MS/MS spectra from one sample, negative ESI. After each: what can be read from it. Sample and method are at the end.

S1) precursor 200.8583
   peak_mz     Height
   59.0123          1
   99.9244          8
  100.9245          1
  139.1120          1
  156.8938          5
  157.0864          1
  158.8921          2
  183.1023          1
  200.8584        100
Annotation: Reads as inorganic or metal-containing ion. Eluted at 17.5 min. CE 21.5.

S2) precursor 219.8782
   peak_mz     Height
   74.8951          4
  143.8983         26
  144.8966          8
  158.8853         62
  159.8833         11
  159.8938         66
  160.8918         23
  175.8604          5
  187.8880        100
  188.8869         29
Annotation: Reads as inorganic or metal-containing ion. Eluted at 17.5 min. CE 21.5.

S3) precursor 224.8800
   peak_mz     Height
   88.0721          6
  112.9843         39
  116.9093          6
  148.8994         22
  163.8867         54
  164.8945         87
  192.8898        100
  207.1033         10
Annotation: Reads as inorganic or metal-containing ion. Eluted at 17.5 min. CE 21.5.

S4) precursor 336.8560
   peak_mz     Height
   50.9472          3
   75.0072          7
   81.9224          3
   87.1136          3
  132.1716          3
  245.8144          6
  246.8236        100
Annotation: Reads as inorganic or metal-containing ion. A better scan would help confirm this. Eluted at 17.5 min. CE 21.5.

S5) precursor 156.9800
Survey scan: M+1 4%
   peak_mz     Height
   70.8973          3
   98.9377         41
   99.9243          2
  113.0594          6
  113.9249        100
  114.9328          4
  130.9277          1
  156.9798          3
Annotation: Reads as inorganic or metal-containing ion. Eluted at 17.5 min. CE 21.5.

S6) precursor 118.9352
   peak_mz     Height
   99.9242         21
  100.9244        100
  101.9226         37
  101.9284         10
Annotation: Reads as inorganic or metal-containing ion. A better scan would help confirm this. The spectrum may be mixed. Eluted at 17.5 min. CE 21.5.

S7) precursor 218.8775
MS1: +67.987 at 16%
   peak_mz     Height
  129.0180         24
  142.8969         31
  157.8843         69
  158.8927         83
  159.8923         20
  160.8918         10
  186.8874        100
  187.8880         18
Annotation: Reads as inorganic or metal-containing ion. Eluted at 17.5 min. CE 21.5.

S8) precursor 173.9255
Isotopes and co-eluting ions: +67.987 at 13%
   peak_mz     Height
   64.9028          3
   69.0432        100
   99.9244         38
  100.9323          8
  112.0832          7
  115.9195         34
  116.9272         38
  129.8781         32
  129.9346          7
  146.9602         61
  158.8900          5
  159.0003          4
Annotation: Reads as inorganic or metal-containing ion. Eluted at 17.5 min. CE 21.5.

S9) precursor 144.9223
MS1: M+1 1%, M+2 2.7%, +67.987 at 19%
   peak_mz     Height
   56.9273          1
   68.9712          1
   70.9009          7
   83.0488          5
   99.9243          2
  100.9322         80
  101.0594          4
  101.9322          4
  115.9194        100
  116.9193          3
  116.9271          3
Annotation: Reads as inorganic or metal-containing ion. Eluted at 17.5 min. CE 21.5.

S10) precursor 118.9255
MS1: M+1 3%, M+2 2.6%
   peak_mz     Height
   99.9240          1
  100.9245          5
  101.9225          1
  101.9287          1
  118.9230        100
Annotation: Reads as inorganic or metal-containing ion. Eluted at 17.6 min. CE 21.5.

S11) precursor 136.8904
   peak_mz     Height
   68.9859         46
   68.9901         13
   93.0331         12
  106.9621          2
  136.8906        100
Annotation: Reads as inorganic or metal-containing ion. A better scan would help confirm this. Eluted at 17.6 min. CE 21.5.

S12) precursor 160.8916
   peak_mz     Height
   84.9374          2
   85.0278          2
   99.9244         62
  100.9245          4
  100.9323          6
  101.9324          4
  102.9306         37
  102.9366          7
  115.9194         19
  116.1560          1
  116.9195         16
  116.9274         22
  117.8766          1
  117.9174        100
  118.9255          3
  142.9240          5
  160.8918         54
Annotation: Reads as inorganic or metal-containing ion. The spectrum may be mixed. Eluted at 17.6 min. CE 21.5.

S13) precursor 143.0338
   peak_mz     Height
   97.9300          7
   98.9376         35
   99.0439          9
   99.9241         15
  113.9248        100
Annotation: Reads as inorganic or metal-containing ion. The spectrum may be mixed. Eluted at 17.6 min. CE 21.5.

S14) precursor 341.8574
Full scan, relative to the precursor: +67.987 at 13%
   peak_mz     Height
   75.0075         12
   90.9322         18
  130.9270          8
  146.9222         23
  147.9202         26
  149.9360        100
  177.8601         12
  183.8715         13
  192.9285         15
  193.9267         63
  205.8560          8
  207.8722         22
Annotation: Reads as inorganic or metal-containing ion. Eluted at 17.6 min. CE 21.5.

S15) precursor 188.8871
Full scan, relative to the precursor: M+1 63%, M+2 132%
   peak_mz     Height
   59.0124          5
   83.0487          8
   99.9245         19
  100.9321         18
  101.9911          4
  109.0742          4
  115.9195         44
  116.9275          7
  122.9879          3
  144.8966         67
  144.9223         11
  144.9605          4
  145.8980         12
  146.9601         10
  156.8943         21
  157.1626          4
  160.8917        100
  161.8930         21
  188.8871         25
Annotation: Reads as inorganic or metal-containing ion. Eluted at 17.6 min. CE 21.5.

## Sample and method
Sample origin: Solanum lycopersicum
Mass spectrometer: Thermo Q Exactive Plus Orbitrap
Preparation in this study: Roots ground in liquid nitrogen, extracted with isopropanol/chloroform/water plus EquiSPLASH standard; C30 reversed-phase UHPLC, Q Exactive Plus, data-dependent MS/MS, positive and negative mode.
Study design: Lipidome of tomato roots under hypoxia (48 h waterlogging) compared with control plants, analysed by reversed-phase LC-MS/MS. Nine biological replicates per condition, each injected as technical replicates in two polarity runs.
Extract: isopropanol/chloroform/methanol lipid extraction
Treatment: hypoxia (48 h waterlogging)
Strain: Moneymaker
Method: C30 reversed phase, negative mode
Material: roots
Study: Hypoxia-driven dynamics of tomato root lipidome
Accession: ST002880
